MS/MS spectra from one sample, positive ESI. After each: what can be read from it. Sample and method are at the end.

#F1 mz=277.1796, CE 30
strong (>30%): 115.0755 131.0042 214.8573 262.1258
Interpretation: Tentative composition C17H25O3+. Much of the strong signal is not assigned to this ion. Retention 6.7 min.

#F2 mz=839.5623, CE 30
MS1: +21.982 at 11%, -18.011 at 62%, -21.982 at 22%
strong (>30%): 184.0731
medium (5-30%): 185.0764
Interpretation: Tentative composition C46H81NO10P+. What was isolated is the M+1 isotope of that ion. Confidence 0.88. Retention 5.7 min.

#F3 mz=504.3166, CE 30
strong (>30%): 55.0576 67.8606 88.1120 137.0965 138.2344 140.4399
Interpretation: Tentatively Pederin, C=C1CC(OC)(C(O)C(=O)NC(OC)C2CC(O)C(C)(C)C(CC(COC)OC)O2)OC(C)C1C (C25H45NO9, [M+H]+). Much of the strong signal is not assigned to this ion. The spectrum may be mixed. Retention 9.3 min.

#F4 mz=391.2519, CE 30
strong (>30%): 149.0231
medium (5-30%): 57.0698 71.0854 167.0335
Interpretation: By mass alone: 71.0854 C5H11+, 57.0698 C4H9+. The spectrum may be mixed. Retention 9.2 min.

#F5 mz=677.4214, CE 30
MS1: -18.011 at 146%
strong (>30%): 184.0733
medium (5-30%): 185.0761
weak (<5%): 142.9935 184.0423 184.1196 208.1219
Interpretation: Tentatively the lipid PS 28:2 (C34H62NO10P, [M+H]+). What was isolated is the M+1 isotope of that ion. Confidence 0.67. Retention 3.4 min.

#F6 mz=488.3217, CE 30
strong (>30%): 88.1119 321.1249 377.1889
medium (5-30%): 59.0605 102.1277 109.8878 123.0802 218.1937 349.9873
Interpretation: By mass alone: 123.0802 C8H11O+, 102.1277 C6H16N+, 88.1119 C5H14N+, 59.0605 C2H7N2+. The spectrum may be mixed. Retention 6.0 min.

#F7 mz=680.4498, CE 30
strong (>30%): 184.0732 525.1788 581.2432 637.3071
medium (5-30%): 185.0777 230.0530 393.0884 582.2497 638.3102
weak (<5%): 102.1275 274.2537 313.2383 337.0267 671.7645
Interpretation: Tentative composition C34H67NO10P+. Much of the strong signal is not assigned to this ion. The spectrum may be mixed. Retention 3.7 min.

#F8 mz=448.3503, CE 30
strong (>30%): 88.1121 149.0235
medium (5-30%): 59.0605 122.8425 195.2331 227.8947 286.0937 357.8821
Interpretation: Tentative composition C28H47O4+. What was isolated is the M+1 isotope of that ion. The spectrum may be mixed. Retention 8.5 min.

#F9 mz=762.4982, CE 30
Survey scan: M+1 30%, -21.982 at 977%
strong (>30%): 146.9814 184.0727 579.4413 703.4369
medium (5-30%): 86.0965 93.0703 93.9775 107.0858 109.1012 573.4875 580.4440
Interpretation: By mass alone: 109.1012 C8H13+, 107.0858 C8H11+, 86.0965 C5H12N+. Retention 7.5 min.

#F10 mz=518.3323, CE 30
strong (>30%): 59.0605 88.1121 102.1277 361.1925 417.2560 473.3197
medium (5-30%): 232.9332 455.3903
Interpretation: By mass alone: 102.1277 C6H16N+, 88.1121 C5H14N+, 59.0605 C2H7N2+. The spectrum may be mixed. Retention 5.9 min.

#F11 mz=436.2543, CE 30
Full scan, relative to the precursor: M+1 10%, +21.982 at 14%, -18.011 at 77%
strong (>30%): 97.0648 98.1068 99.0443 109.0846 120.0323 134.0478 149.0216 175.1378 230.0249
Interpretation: Tentative composition C20H38NO9+. The call may need more than this one scan. Much of the strong signal is not assigned to this ion. Retention 3.7 min.

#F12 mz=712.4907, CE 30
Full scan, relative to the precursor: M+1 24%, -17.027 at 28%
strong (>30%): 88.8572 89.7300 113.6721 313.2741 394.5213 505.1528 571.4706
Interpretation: Tentative composition C39H71NO8P+. Retention 9.3 min.

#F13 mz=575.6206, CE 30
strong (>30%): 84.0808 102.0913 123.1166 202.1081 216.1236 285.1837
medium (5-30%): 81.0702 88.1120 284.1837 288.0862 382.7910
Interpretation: By mass alone: 123.1166 C9H15+, 102.0913 C5H12NO+, 88.1120 C5H14N+, 84.0808 C5H10N+, 81.0702 C6H9+. The spectrum may be mixed. Retention 5.1 min.

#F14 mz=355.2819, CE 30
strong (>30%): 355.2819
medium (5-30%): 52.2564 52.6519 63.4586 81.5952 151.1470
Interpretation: The ion is C19H40NaO4+. Another ion of the same compound would help confirm this. The spectrum may be mixed. Retention 3.9 min.

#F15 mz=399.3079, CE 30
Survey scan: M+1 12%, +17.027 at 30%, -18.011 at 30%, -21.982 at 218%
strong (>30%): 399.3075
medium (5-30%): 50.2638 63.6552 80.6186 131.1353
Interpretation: The ion is C21H44NaO5+. Another ion of the same compound would help confirm this. Retention 3.9 min.

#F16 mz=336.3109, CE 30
strong (>30%): 69.0697 [C5H9+] 71.0857 [C5H11+] 89.0596 95.0861 [C7H11+] 97.0643 [C6H9O+] 101.0594 [C5H9O2+] 115.0758 [C6H11O2+] 123.0804 [C8H11O+] 135.1167 [C10H15+] 137.0966 [C9H13O+] 151.0967 [C6H15O4+]
Interpretation: Tentative composition C18H42NO4+. Another ion of the same compound would help confirm this. Confidence 0.87. The spectrum may be mixed. Retention 3.6 min.

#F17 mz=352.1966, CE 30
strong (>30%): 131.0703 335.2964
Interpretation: The ion is C15H30NO8+. Another ion of the same compound would help confirm this. Much of the strong signal is not assigned to this ion. The spectrum may be mixed. Retention 3.3 min.

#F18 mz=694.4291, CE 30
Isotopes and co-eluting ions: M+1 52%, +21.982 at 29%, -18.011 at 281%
strong (>30%): 184.0732 [C5H15NO4P+]
medium (5-30%): 185.0797 [C9H13O4+] 240.9629 290.9658 475.3362 503.3759
Interpretation: Tentative composition C34H65NO11P+. Another ion of the same compound would help confirm this. Confidence 0.62. Retention 3.9 min.

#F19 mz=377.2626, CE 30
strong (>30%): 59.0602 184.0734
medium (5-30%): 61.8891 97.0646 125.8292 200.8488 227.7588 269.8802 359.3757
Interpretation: By mass alone: 97.0646 C6H9O+, 59.0602 C2H7N2+. The spectrum may be mixed. Retention 4.4 min.

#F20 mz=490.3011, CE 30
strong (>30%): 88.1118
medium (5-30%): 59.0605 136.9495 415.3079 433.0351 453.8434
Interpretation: By mass alone: 88.1118 C5H14N+, 59.0605 C2H7N2+. The spectrum may be mixed. Retention 9.0 min.

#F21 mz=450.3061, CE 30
strong (>30%): 59.0603 88.1120 [C5H14N+] 97.0649 [C6H9O+] 312.8761
Interpretation: Tentative composition C22H44NO8+. Another ion of the same compound would help confirm this. Confidence 0.68. The spectrum may be mixed. Retention 8.8 min.

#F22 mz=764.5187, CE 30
strong (>30%): 146.9821 [C2H5NaO4P+] 184.0735 531.6317 575.5062 [C40H65NO+•] 581.4534 607.4998 615.2819 623.5049
Interpretation: The ion is C41H76NNaO8P+. Class: Glycerophospholipids. A better scan would help confirm this. Confidence 0.95. The spectrum may be mixed. Retention 8.9 min.

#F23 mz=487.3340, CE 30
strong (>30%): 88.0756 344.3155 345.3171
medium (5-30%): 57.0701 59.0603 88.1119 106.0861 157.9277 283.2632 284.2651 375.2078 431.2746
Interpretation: By mass alone: 106.0861 C4H12NO2+, 88.1119 C5H14N+, 88.0756 C4H10NO+, 59.0603 C2H7N2+, 57.0701 C4H9+. The spectrum may be mixed. Retention 6.5 min.

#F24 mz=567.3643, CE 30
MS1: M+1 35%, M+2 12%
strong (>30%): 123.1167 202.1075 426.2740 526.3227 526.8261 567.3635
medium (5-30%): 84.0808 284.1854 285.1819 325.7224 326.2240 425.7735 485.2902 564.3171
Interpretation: By mass alone: 123.1167 C9H15+, 84.0808 C5H10N+. Formula candidates: C30H51N2O8+ (score 0.13, explains 54%). Retention 4.2 min.

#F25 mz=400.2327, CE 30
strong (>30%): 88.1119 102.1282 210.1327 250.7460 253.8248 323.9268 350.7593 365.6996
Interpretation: Tentative composition C20H34NO7+. Much of the strong signal is not assigned to this ion. The spectrum may be mixed. Retention 7.1 min.

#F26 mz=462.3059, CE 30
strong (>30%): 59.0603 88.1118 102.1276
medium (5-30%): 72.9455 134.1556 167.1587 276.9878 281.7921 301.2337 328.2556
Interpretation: By mass alone: 102.1276 C6H16N+, 88.1118 C5H14N+, 59.0603 C2H7N2+. The spectrum may be mixed. Retention 4.4 min.

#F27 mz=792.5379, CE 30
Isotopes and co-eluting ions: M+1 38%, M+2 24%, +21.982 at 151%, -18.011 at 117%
strong (>30%): 184.0731 [C5H15NO4P+]
weak (<5%): 184.0516 185.0778
Interpretation: Tentative composition C41H79NO11P+. Another ion of the same compound would help confirm this. Confidence 0.50. Retention 4.4 min.

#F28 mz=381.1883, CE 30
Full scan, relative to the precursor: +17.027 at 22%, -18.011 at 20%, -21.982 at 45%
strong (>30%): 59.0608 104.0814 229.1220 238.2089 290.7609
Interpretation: Tentative composition C18H30NaO7+. Another ion of the same compound would help confirm this. Much of the strong signal is not assigned to this ion. Retention 8.2 min.

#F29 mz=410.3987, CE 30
strong (>30%): 95.0853 [C7H11+] 109.1006 [C8H13+] 126.1275 [C8H16N+] 284.2952 [C18H38NO+]
medium (5-30%): 266.1278
Interpretation: Tentative composition C26H52NO2+. Confidence 0.87. The spectrum may be mixed. Retention 8.5 min.

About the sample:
Sample origin: Caenorhabditis elegans
Acquired on: Thermo Orbitrap ID-X Tribrid
Study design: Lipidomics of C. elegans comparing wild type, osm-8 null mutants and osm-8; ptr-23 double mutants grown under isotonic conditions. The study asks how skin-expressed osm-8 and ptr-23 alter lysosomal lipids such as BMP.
Method: positive mode lipidomics, C18
Time: day 1 adult
Medium: NGM plates with OP50, 51 mM NaCl
Genotype: osm-8(dr170) mutant
Material: whole worms (day 1 adults)
Dataset: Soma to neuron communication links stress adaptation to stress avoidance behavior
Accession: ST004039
